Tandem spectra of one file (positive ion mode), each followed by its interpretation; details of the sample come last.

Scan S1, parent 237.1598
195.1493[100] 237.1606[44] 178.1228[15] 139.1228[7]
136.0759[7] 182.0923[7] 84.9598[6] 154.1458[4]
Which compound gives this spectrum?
Best ion formula, uncertain: C13H21N2O2+. Estimated probability 0.83. Observed at 184 s.
Annotated peaks: 237.1606 C13H21N2O2+ precursor | 195.1493 C11H19N2O+ loss of C2H2O | 178.1228 C11H16NO+ loss of C2H5NO | 139.1228 C8H15N2+ loss of C5H6O2 | 136.0759 C8H10NO+

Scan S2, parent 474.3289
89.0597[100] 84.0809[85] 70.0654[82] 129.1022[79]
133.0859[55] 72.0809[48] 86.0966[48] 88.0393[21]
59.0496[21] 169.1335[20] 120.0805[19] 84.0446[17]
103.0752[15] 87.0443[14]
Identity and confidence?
Best ion formula, uncertain: C21H48NO10+. This scan alone may not settle the call. Estimated probability 0.72. Observed at 199 s.
Annotated peaks: 133.0859 C6H13O3+ | 103.0752 C5H11O2+ | 89.0597 C4H9O2+ | 87.0443 C4H7O2+ | 59.0496 C3H7O+

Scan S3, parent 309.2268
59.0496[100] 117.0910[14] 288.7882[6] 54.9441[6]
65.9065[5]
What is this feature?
[M+H]+ of C15H32O6; best candidate, uncertain: PPG (5), CC(O)COC(C)COC(C)COC(C)COC(C)CO. Likely class: Organooxygen compounds. Estimated probability 0.67. Observed at 207 s.
Chance of each structure for C15H32O6 [M+H]+: PPG (5), CC(O)COC(C)COC(C)COC(C)COC(C)CO, p=67% | CC(O)COC(C)COCC(C)OCC(C)OCC(C)O, p=17% | CC(O)COCC(C)OC(C)COCC(C)OC(C)CO, p=5% | something else, p=11%
Annotated peaks: 117.0910 C6H13O2+ | 59.0496 C3H7O+

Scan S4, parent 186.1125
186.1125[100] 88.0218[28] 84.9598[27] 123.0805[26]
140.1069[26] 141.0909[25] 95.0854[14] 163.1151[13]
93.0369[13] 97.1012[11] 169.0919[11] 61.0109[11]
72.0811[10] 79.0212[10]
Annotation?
Composition C9H16NO3+; not identified further. Estimated probability 0.96. Observed at 209 s.
Annotated peaks: 186.1125 C9H16NO3+ precursor | 141.0909 C8H13O2+ loss of CH3NO | 140.1069 C8H14NO+ loss of CH2O2 | 123.0805 C8H11O+ loss of CH5NO2 | 97.1012 C7H13+ loss of C2H3NO3 | 95.0854 C7H11+ loss of C2H5NO3 | 72.0811 C4H10N+

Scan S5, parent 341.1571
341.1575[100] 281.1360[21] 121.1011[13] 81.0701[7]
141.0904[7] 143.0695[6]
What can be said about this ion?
C15H26NaO7+; most likely C15H26O7 as [M+Na]+. No structure assigned. This scan alone may not settle the call. Estimated probability 0.91. Observed at 228 s.
Annotated peaks: 341.1575 C15H26NaO7+ precursor | 281.1360 C13H22NaO5+ loss of C2H4O2 | 143.0695 C7H11O3+ | 141.0904 C8H13O2+ | 121.1011 C9H13+ | 81.0701 C6H9+

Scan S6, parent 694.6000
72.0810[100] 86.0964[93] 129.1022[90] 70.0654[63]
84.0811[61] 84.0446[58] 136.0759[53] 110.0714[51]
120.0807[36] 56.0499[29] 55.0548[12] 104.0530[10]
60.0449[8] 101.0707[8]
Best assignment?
Small ions: 136.0759 C8H10NO+, 129.1022 C6H13N2O+, 120.0807 C8H10N+, 110.0714 C5H8N3+, 101.0707 C4H9N2O+, 86.0964 C5H12N+, 84.0811 C5H10N+, 84.0446 C4H6NO+, 72.0810 C4H10N+, 70.0654 C4H8N+, 60.0449 C2H6NO+, 56.0499 C3H6N+, 55.0548 C4H7+. Commonly read as 136.0759 (tyrosine immonium), 120.0807 (phenylalanine immonium), 110.0714 (histidine immonium), though other structures fit. Observed at 231 s.

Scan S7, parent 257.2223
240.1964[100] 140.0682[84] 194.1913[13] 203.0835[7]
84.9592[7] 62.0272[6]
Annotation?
Best ion formula, uncertain: C14H29N2O2+. Estimated probability 0.78. Observed at 247 s.
Annotated peaks: 240.1964 C14H26NO2+ loss of NH3 | 194.1913 C13H24N+ loss of CH5NO2

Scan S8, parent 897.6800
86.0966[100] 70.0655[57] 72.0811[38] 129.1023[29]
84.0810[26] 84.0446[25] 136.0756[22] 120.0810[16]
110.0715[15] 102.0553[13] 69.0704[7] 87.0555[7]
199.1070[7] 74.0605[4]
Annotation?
Small ions: 136.0756 C8H10NO+, 129.1023 C6H13N2O+, 120.0810 C8H10N+, 110.0715 C5H8N3+, 102.0553 C4H8NO2+, 87.0555 C3H7N2O+, 86.0966 C5H12N+, 84.0810 C5H10N+, 84.0446 C4H6NO+, 72.0811 C4H10N+, 70.0655 C4H8N+, 69.0704 C5H9+. Commonly read as 136.0756 (tyrosine immonium), 120.0810 (phenylalanine immonium), 86.0966 (leucine or isoleucine immonium), though other structures fit. Observed at 256 s.

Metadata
Source: Mus musculus
MS platform: Q Exactive
Study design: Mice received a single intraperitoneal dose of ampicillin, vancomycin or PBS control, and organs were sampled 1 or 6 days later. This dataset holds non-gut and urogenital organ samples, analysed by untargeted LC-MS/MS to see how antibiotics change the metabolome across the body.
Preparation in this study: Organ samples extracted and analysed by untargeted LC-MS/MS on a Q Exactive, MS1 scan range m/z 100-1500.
Sex: female
Material: brain
Study: ABX 3D Mouse Plates 22-28
MassIVE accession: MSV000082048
